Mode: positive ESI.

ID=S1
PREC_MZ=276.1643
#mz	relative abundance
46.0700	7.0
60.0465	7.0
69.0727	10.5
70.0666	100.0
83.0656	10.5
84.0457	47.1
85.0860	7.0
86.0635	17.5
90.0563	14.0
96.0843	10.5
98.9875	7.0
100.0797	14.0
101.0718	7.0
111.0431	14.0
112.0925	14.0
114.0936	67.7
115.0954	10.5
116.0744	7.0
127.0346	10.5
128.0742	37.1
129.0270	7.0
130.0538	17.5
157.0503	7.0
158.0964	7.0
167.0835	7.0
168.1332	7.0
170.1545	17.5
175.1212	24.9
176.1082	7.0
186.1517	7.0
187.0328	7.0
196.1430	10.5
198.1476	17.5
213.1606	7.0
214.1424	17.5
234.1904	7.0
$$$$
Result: Small ions: 114.0936 C6H12NO+, 90.0563 C3H8NO2+, 84.0457 C4H6NO+, 70.0666 C4H8N+, 60.0465 C2H6NO+. Elutes at 6.7 min.

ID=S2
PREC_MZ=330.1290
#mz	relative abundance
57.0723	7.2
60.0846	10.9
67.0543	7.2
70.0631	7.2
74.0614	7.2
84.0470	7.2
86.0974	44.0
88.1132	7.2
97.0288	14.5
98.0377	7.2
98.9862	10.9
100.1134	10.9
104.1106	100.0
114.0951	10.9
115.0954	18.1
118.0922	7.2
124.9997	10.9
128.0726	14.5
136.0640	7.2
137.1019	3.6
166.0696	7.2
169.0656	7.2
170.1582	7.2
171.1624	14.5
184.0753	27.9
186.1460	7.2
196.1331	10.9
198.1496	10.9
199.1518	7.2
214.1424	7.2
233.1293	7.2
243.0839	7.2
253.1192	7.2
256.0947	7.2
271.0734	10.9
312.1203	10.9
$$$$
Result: Ion formula probably C11H25NO8P+. Elutes at 6.7 min.

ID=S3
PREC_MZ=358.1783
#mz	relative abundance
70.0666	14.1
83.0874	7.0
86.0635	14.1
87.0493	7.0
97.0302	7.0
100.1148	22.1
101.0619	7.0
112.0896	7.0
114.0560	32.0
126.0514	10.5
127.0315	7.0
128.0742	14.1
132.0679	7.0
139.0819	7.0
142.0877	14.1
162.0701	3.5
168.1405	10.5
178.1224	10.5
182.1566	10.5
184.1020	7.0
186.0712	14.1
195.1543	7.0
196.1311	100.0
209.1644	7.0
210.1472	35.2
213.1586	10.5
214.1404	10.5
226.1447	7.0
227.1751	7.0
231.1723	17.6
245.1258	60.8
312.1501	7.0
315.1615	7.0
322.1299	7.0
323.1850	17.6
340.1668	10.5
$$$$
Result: Ranked ion formulas (unconfirmed): C16H28N3O4S+ (78% of fragment height). Small ions: 114.0560 C5H8NO2+, 101.0619 C5H9O2+, 83.0874 C6H11+, 70.0666 C4H8N+. Elutes at 6.7 min.

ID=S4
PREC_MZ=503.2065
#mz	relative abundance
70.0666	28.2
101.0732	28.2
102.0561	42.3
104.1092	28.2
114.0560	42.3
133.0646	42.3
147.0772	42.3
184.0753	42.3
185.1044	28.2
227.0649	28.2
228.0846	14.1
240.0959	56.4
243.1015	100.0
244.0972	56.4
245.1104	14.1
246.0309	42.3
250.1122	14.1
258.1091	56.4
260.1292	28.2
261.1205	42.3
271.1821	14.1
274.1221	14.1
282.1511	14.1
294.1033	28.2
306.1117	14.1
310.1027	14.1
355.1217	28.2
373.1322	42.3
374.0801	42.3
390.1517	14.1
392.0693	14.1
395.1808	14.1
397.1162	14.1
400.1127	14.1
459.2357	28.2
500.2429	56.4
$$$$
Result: Small ions: 114.0560 C5H8NO2+, 104.1092 C5H14NO+, 102.0561 C4H8NO2+, 101.0732 C4H9N2O+, 70.0666 C4H8N+. Elutes at 6.7 min.

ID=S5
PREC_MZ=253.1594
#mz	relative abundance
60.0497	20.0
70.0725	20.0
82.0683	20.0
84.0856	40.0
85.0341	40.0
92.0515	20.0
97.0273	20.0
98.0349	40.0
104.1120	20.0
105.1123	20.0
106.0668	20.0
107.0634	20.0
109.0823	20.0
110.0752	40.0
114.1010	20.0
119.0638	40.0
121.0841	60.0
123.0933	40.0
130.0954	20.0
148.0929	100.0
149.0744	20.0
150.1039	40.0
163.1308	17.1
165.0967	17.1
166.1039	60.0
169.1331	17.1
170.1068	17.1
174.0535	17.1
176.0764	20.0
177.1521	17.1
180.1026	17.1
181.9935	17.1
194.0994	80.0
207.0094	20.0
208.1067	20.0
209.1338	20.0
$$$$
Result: No annotation. Elutes at 6.7 min.

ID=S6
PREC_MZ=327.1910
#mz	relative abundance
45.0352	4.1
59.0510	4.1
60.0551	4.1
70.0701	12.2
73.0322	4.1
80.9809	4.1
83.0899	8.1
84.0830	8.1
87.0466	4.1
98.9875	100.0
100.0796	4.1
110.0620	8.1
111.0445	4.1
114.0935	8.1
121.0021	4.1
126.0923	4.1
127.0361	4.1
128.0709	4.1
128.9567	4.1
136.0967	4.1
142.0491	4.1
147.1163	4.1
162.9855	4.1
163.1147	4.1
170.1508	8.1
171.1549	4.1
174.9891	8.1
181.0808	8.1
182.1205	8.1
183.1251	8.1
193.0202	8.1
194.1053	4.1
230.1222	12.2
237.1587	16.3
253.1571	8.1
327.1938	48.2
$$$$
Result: Ion formula probably C16H27N2O5+. The call may need more than this one scan. Much of the strong signal is not assigned to this ion. The spectrum may be mixed. Elutes at 6.7 min.

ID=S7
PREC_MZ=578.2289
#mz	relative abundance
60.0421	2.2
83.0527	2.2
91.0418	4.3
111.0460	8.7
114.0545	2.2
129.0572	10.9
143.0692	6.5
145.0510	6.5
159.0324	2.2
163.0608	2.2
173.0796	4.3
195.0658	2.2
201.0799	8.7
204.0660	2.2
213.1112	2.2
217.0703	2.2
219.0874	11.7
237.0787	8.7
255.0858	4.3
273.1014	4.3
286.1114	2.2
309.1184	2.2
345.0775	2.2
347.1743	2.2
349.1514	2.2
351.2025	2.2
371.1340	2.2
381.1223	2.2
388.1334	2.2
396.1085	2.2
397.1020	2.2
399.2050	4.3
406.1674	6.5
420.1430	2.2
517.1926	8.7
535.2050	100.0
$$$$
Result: Small ions: 111.0460 C6H7O2+. Elutes at 6.7 min.

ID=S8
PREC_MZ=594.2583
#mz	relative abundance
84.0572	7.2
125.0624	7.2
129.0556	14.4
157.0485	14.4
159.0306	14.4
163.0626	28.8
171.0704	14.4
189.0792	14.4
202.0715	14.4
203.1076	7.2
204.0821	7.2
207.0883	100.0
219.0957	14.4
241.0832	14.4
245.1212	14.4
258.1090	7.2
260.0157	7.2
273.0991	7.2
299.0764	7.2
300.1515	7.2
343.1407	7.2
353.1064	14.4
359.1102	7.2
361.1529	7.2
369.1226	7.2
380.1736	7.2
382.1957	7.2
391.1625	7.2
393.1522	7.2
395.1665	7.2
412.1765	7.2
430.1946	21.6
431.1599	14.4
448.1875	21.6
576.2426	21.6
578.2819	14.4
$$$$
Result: Unknown. Elutes at 6.7 min.

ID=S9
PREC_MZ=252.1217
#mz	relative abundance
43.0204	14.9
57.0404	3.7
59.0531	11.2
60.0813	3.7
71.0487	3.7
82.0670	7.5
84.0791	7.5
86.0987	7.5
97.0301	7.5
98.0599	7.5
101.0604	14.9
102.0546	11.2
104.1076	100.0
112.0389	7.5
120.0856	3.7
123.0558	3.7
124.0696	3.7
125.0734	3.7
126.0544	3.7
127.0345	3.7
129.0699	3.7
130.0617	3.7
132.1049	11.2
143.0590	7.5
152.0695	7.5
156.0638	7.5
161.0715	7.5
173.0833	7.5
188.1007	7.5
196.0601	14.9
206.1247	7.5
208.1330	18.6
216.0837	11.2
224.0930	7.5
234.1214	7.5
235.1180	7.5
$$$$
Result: Ion formula probably C13H18NO4+. The call may need more than this one scan. Elutes at 6.7 min.
Annotated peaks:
82.0670: C5H8N+
86.0987: C5H12N+
97.0301: C5H5O2+
98.0599: C5H8NO+
101.0604: C5H9O2+
102.0546: C4H8NO2+
104.1076: C5H14NO+
112.0389: C5H6NO2+
173.0833: C8H13O4+ (C5H5N lost)
196.0601: C9H10NO4+ (C4H8 lost)
208.1330: C12H18NO2+ (CO2 lost)
224.0930: C11H14NO4+ (C2H4 lost)

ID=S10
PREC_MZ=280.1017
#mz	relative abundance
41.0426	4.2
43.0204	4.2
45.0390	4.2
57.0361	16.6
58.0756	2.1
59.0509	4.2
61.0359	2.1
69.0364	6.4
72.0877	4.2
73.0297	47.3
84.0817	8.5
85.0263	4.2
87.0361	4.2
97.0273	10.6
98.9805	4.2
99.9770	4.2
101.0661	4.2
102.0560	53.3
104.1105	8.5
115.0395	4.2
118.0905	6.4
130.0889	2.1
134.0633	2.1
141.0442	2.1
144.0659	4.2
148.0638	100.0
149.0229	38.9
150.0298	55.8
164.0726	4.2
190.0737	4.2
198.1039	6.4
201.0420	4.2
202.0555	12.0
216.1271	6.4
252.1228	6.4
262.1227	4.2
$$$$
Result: Losses from the precursor: C5H8O4 to 148.0638. Small ions: 102.0560 C4H8NO2+, 84.0817 C5H10N+, 73.0297 C3H5O2+. Elutes at 6.7 min.

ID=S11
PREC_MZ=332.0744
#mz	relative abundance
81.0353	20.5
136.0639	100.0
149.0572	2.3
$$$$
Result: Likely Deoxyadenosine monophosphate, Nc1ncnc2c1ncn2C1CC(O)C(COP(=O)(O)O)O1 (C10H14N5O6P, [M+H]+). Elutes at 6.7 min.
Annotated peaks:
81.0353: C5H5O+
Chance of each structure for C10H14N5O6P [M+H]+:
0.73 Deoxyadenosine monophosphate, Nc1ncnc2c1ncn2C1CC(O)C(COP(=O)(O)O)O1
0.27 something else

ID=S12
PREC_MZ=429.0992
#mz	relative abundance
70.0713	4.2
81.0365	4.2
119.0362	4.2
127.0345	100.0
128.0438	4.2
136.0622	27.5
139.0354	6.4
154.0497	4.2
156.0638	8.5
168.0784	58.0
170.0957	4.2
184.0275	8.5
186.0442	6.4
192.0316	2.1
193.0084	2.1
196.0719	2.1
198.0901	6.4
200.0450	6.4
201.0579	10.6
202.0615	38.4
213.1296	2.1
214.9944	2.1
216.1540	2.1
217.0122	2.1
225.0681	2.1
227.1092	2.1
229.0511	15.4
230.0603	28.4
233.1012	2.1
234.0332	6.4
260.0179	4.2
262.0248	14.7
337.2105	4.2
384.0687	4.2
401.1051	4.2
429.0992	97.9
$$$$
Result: Ranked ion formulas (unconfirmed): C12H22N4O11P+ (94% of fragment height); C19H17N4O8+ (94% of fragment height). Elutes at 6.7 min.

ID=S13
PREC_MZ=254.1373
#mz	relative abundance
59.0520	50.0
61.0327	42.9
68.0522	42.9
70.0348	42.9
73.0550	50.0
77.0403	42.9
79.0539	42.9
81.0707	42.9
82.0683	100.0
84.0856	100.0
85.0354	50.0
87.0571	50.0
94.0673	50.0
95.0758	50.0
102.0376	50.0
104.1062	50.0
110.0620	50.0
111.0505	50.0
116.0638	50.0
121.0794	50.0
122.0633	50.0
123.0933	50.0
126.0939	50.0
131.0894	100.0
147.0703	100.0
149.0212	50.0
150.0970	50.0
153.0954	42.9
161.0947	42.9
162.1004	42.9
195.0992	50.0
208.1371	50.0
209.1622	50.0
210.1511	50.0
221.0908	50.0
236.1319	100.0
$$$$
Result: Ion formula probably C13H20NO4+. The call may need more than this one scan. Elutes at 6.7 min.

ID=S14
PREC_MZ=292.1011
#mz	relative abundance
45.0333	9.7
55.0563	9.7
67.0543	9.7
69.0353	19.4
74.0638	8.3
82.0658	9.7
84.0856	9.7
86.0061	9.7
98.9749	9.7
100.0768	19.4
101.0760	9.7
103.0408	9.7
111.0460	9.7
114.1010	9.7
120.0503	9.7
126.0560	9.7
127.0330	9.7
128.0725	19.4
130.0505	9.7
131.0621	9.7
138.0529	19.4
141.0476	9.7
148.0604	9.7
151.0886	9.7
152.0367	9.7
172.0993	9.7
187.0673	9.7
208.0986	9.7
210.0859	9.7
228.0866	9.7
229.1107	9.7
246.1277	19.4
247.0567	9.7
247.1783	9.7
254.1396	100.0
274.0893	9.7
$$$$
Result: Small ions: 111.0460 C6H7O2+, 69.0353 C4H5O+, 45.0333 C2H5O+. Elutes at 6.7 min.

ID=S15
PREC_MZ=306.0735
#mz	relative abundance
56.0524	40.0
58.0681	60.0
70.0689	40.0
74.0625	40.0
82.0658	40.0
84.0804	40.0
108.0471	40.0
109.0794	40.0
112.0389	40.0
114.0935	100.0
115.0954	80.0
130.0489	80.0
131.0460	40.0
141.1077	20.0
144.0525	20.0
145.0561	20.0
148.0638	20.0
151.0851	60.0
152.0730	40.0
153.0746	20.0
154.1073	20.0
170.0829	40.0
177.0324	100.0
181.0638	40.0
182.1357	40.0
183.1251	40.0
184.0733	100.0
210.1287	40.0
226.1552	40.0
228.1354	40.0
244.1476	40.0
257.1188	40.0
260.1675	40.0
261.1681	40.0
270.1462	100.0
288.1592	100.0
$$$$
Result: Losses from the precursor: C5H7NO3 to 177.0324. Small ions: 114.0935 C6H12NO+, 84.0804 C5H10N+. Elutes at 6.7 min.

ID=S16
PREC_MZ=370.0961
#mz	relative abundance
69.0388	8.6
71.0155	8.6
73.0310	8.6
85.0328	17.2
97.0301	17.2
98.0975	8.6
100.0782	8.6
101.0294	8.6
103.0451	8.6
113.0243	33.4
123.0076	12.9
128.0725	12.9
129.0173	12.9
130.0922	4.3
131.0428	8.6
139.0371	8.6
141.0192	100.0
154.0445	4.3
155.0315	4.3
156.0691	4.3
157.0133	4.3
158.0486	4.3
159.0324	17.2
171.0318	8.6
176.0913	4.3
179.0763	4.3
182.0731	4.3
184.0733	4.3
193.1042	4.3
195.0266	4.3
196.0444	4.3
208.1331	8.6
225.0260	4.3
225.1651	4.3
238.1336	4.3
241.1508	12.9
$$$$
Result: Small ions: 113.0243 C5H5O3+, 98.0975 C6H12N+. Elutes at 6.7 min.

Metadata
Organism: Haliotis discus hannai
Instrument: ABI Sciex 5600 TripleTOF
Run details: method: positive ion mode, HILIC; treatment: 31 °C acute heat for 3 hours; material: hepatopancreas; acclimation: 30 °C for 62 days; heat exposure: group H exposure to 31°C for 3hours; chromatography: HILIC; Acquity UPLC BEH Amide (100 x 2.1mm, 1.7µm)
Study: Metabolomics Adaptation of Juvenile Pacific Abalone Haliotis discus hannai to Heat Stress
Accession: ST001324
